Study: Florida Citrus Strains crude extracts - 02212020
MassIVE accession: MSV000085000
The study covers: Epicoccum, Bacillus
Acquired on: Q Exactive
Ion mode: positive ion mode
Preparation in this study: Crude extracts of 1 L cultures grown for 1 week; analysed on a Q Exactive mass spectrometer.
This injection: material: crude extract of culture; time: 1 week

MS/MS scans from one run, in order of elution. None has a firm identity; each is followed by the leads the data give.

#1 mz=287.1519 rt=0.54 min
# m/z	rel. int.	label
287.151	999	precursor
242.130	741	C14H16N3O+
185.108	374	C12H13N2+
175.087	316	C10H11N2O+
137.108	226	C8H13N2+
243.137	72
147.092	69	C9H11N2+
197.107	30	C13H13N2+
Tentative composition C15H19N4O2+. Estimated probability 0.68.

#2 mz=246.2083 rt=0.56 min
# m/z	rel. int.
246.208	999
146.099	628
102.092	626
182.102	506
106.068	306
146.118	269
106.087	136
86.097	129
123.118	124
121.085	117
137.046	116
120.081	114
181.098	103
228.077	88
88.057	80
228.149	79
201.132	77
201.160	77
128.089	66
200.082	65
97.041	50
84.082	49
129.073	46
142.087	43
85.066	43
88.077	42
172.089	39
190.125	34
Tentative composition C13H28NO3+. This scan alone may not settle the call.

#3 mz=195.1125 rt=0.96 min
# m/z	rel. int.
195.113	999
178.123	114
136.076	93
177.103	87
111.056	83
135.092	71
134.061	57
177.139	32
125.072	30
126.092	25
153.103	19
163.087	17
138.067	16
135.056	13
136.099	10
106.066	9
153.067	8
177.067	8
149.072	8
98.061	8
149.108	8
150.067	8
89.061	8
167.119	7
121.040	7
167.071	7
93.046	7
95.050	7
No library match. No formula scored well. Losses from the precursor: H2O to 177.103, CH4O to 163.087, C2H2O to 153.103, C2H4O2 to 135.092. Low-mass fragments fit 167.119 C9H15N2O+, 153.103 C8H13N2O+, 153.067 C7H9N2O2+, 149.108 C9H13N2+, 138.067 C6H8N3O+, 136.076 C8H10NO+, 135.092 C8H11N2+, 126.092 C7H12NO+, 125.072 C6H9N2O+, 111.056 C5H7N2O+, 106.066 C7H8N+, 98.061 C5H8NO+, 95.050 C6H7O+, 93.046 C5H5N2+, 89.061 C4H9O2+.

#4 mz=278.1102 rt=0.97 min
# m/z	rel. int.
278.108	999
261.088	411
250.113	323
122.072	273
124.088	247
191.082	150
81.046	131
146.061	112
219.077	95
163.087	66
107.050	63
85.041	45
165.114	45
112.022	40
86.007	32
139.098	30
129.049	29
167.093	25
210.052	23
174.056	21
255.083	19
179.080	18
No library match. No formula scored well. Low-mass fragments fit 124.088 C6H10N3+, 122.072 C6H8N3+, 107.050 C7H7O+, 85.041 C3H5N2O+, 81.046 C4H5N2+.

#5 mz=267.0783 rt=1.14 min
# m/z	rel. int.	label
267.078	999	precursor
203.080	516	C9H12N2NaO2+
205.082	102
176.056	49
Tentatively Cyclo(L-Pro-OMet), C[S+]([O-])CCC1NC(=O)C2CCCN2C1=O or a related isomer (C10H16N2O3S, [M+Na]+). Likely class: Carboxylic acids and derivatives. This ion alone may not settle the call. Estimated probability 0.53.

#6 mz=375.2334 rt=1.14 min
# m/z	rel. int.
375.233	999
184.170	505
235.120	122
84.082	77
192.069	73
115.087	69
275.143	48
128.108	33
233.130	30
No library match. No formula scored well. Low-mass fragments fit 128.108 C7H14NO+, 115.087 C5H11N2O+, 84.082 C5H10N+.

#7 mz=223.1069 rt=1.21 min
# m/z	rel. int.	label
159.054	999
223.109	716	precursor
120.081	288	C8H10N+
205.134	245
151.124	231
195.114	208
125.108	125	C7H13N2+
151.087	119	C8H11N2O+
206.080	119	C9H13NNaO3+
179.119	118
205.097	118
153.103	105	C8H13N2O+
181.098	91	C9H13N2O2+
82.066	87	C5H8N+
189.066	69
157.033	66
150.092	62	C9H12NO+
195.150	61
167.118	59
163.124	57
177.103	54
110.072	52
149.024	52
163.087	51	C9H11N2O+
123.092	50	C7H11N2+
139.087	49	C7H11N2O+
164.046	49
160.050	48
Tentative composition C9H16N2NaO3+. This ion alone may not settle the call. Estimated probability 0.67.

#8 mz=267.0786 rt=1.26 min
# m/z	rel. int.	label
267.078	999	precursor
203.080	517	C9H12N2NaO2+
205.082	392
154.098	184
235.120	151
122.072	87
222.125	62
237.108	59
86.097	52	C5H12N+
176.056	44
208.078	43	C9H15NNaOS+
175.071	37
114.056	29	C5H8NO2+
99.056	28	C4H7N2O+
194.130	28
111.056	24	C5H7N2O+
249.101	22
Likely formula C10H16N2O3S ([M+Na]+, ion C10H16N2NaO3S+). This scan alone may not settle the call. Estimated probability 0.72.

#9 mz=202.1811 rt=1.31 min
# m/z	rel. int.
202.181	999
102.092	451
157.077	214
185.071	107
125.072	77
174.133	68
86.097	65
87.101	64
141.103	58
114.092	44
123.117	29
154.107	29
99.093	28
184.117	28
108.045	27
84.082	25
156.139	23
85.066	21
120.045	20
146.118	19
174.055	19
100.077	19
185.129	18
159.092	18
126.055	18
Likely formula C11H23NO2 ([M+H]+, ion C11H24NO2+).

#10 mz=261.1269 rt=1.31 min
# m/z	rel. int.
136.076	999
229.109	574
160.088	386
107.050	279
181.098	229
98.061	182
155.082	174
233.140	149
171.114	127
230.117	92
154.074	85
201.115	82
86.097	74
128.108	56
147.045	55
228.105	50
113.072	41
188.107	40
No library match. No formula scored well. Low-mass fragments fit 171.114 C8H15N2O2+, 155.082 C7H11N2O2+, 128.108 C7H14NO+, 107.050 C7H7O+, 98.061 C5H8NO+, 86.097 C5H12N+.

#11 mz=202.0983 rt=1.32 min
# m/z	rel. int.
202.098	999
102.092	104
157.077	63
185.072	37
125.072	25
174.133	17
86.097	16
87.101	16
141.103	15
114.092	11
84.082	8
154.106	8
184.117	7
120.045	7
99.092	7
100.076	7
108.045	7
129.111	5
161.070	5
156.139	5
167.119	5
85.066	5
Tentative composition C11H12N3O+.

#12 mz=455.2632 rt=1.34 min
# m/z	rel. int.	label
211.108	999	C10H15N2O3+
228.135	304	C10H18N3O3+
141.103	222	C7H13N2O+
169.098	128	C8H13N2O2+
Tentative composition C20H35N6O6+. Likely class: Carboxylic acids and derivatives. Estimated probability 0.86.
Chance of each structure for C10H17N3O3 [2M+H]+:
CC(C)CC1NC(=O)C(CC(N)=O)NC1=O (0.11)
not listed (0.89)

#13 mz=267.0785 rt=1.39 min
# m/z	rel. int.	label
267.078	999	precursor
203.080	501	C9H12N2NaO2+
205.082	115
168.077	95
194.093	57
249.102	43
154.098	42
176.056	41
239.115	34
Tentative composition C10H16N2NaO3S+. This ion alone may not settle the call. Estimated probability 0.63.

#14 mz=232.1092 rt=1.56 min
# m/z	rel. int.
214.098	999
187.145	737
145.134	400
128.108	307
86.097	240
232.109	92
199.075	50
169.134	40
The ion is C12H14N3O2+. This scan alone may not settle the call.

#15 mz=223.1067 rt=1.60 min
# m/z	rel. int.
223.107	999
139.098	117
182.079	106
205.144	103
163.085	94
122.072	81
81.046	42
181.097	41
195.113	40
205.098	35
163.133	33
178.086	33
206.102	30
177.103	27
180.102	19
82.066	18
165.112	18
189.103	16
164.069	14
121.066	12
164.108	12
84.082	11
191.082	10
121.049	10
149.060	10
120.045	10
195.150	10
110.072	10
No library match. No formula scored well. Losses from the precursor: CO to 195.113, HNCO to 180.102, CH3NO to 178.086, C2H4O2 to 163.085. Low-mass fragments fit 164.108 C10H14NO+, 121.066 C8H9O+, 84.082 C5H10N+, 82.066 C5H8N+, 81.046 C4H5N2+.
